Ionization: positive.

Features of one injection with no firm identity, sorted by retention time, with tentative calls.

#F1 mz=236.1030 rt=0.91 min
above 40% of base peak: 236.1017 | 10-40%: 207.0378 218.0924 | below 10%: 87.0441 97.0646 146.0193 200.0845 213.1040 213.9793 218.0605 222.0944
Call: Ion formula probably C11H14N3O3+. A better scan would help confirm this.

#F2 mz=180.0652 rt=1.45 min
above 40% of base peak: 105.0329 [C7H5O+ (C2H5NO2 lost)] | 10-40%: 98.9857 | below 10%: 102.9462 106.0376 115.9629 126.0251 134.9934 135.0199 151.0837 153.0043 180.0640 [C9H10NO3+ precursor]
Call: Ion formula probably C9H10NO3+. Estimated probability 0.86.

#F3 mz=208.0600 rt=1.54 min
above 40% of base peak: 162.0547 [C9H8NO2+ (CH2O2 lost)] | 10-40%: 190.0526 208.0614 [C10H10NO4+ precursor] | below 10%: 144.0417 163.0577 191.0512
Call: Ion C10H10NO4+, likely [M+H]+ of C10H9NO4; structure open. A better scan would help confirm this. Estimated probability 0.92.

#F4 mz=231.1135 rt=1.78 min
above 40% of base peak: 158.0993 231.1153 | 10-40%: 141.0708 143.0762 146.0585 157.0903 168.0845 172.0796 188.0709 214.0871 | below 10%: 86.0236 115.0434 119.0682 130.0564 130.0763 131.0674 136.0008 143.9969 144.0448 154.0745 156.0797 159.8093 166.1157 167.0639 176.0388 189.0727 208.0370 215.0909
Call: Ion C13H15N2O2+, likely [M+H]+ of C13H14N2O2; structure open. Some main peaks are unassigned, so the spectrum may be mixed.

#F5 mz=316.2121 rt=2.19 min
above 40% of base peak: 102.0910 [C5H12NO+] 316.2114 [C16H30NO5+ precursor] | 10-40%: 123.1144 | below 10%: 81.0705 [C6H9+] 84.0814 [C5H10N+] 86.0897 103.0895 105.0336 [C7H5O+] 115.0390 [C5H7O3+] 121.0993 124.1157 128.1006 149.0597 [C9H9O2+] 156.9639 184.1594 195.1345 212.9733 225.0645 273.1392
Call: Ion C16H30NO5+, likely [M+H]+ of C16H29NO5; structure open. A better scan would help confirm this. Estimated probability 0.83.
Ranked candidates for C16H29NO5 [M+H]+: 0.17 COC(=O)CCC(=O)OCCN1C(C)(C)CC(O)CC1(C)C; 0.04 COC(=O)CCC(=O)OC1CC(C)(C)N(CCO)C(C)(C)C1 (in silico); 0.79 not listed

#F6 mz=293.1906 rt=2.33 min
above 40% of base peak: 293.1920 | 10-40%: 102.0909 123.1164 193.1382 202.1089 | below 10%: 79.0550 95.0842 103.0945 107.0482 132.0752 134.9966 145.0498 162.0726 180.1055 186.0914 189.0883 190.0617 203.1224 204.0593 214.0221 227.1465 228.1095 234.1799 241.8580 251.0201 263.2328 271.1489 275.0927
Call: Fragments with one fitting formula: 123.1164 C9H15+, 79.0550 C6H7+.

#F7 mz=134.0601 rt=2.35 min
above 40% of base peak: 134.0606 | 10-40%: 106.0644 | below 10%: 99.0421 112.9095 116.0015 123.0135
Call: Ion C8H8NO+, likely [M+H]+ of C8H7NO; structure open.

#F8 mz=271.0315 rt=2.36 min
above 40% of base peak: 156.0103 [C6H6NO2S+] 271.0312 [C9H11N4O2S2+ precursor] | 10-40%: 92.0469 108.0455 | below 10%: 102.0545 [C4H8NO2+] 116.0274 [C3H6N3S+] 125.0506 157.0131 158.0091 [C6H8NS2+] 193.1363 198.0993 202.1059 258.1685 269.1345
Call: [M+H]+ of C9H10N4O2S2; best candidate, uncertain: sulfamethizole, Cc1nnc(NS(=O)(=O)c2ccc(N)cc2)s1. A better scan would help confirm this. Estimated probability 0.60.
Ranked candidates for C9H10N4O2S2 [M+H]+: 0.60 sulfamethizole, Cc1nnc(NS(=O)(=O)c2ccc(N)cc2)s1; 0.40 not listed

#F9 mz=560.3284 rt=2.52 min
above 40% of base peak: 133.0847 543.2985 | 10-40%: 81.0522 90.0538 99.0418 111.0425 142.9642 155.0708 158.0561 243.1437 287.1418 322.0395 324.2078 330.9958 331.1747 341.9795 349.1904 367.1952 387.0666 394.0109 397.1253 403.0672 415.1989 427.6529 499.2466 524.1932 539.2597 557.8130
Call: Mass differences fit NH3 to 543.2985. Fragments with one fitting formula: 155.0708 C8H11O3+, 90.0538 C3H8NO2+.

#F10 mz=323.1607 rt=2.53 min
above 40% of base peak: 136.0748 [C8H10NO+] 164.0701 [C9H10NO2+] 182.0813 [C9H12NO3+] | 10-40%: 124.0755 [C7H10NO+] 183.0857 223.0296 | below 10%: 80.0498 [C5H6N+] 81.0507 83.0868 86.0587 95.0835 96.0838 119.0841 122.0633 126.0852 134.9816 138.0440 138.0893 147.1197 165.0726 180.1172 186.1271 [C13H16N+] 188.1112 197.0950 [C14H13O+] 214.1311 223.1398 258.0619 313.1470
Call: Ion formula probably C16H23N2O5+. Estimated probability 0.51.

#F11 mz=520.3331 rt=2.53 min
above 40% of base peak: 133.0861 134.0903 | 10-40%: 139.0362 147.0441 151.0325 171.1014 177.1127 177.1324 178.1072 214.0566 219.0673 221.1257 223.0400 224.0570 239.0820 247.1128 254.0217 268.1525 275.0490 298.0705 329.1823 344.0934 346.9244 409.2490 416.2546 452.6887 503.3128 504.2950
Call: The ion is C22H50NO12+. A better scan would help confirm this.

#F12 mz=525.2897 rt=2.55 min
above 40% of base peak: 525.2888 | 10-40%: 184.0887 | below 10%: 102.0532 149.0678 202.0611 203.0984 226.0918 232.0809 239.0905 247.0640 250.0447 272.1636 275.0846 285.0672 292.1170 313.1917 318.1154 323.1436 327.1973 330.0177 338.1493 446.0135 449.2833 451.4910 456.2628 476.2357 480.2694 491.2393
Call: The ion is C22H46NaO12+. Another ion of the same compound would help confirm this.

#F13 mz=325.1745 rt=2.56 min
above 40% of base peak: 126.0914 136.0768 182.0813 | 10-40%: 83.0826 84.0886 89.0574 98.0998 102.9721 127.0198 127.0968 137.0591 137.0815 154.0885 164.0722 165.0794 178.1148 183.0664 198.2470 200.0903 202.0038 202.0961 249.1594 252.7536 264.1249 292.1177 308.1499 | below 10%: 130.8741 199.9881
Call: Ion formula probably C16H25N2O5+. A better scan would help confirm this.

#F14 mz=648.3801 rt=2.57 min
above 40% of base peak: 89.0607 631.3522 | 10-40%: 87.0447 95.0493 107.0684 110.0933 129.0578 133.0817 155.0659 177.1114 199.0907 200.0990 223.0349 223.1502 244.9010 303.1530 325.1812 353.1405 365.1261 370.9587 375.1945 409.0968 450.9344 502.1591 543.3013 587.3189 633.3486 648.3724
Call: The ion is C28H58NO15+. A better scan would help confirm this.

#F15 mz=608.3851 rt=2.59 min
above 40% of base peak: 89.0596 [C4H9O2+] 133.0865 [C6H13O3+] 591.3553 [C26H55O14+ (NH3 lost)] 608.3867 [C26H58NO14+ precursor] | 10-40%: 80.9471 87.0437 [C4H7O2+] 131.0638 134.0884 146.8826 154.0502 [C7H8NO3+] 164.9197 166.0420 168.1674 177.1068 178.1160 221.1407 [C13H19NO2+•] 240.1293 251.1289 [C14H19O4+] 278.0856 [C10H16NO8+] 287.0363 309.1871 353.2032 377.1335 377.1987 378.1646 390.4279 591.2991 592.3690
Call: Ion formula probably C26H58NO14+. Estimated probability 0.80.

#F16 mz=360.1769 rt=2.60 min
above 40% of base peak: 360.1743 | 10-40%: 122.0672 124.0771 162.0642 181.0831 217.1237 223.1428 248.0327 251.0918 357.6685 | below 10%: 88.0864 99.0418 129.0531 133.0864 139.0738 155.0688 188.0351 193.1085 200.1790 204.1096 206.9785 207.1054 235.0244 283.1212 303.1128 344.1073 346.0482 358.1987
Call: Fragments with one fitting formula: 133.0864 C6H13O3+, 88.0864 C3H10N3+.

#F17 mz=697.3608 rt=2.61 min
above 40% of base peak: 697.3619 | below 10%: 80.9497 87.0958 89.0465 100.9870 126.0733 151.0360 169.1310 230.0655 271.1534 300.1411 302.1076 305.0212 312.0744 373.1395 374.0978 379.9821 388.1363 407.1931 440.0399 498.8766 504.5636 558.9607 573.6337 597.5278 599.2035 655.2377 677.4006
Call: Ion formula probably C32H57O16+. A better scan would help confirm this.

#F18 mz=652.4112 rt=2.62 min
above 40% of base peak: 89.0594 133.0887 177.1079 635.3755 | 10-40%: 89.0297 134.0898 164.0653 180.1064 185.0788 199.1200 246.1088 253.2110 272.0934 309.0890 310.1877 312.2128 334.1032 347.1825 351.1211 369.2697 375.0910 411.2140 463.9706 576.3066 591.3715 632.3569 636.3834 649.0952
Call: Ion formula probably C28H62NO15+.

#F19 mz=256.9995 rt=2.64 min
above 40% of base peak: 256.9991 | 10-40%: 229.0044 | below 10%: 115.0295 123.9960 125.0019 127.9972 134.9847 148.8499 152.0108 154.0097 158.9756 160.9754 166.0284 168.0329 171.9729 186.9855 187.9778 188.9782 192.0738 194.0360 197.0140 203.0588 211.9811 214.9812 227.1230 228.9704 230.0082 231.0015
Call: [M+H]+ of C9H6Cl2N4O; best candidate, uncertain: 3-amino-6-(2,3-dichlorophenyl)-4H-1,2,4-triazin-5-one, Nc1nnc(-c2cccc(Cl)c2Cl)c(=O)[nH]1.
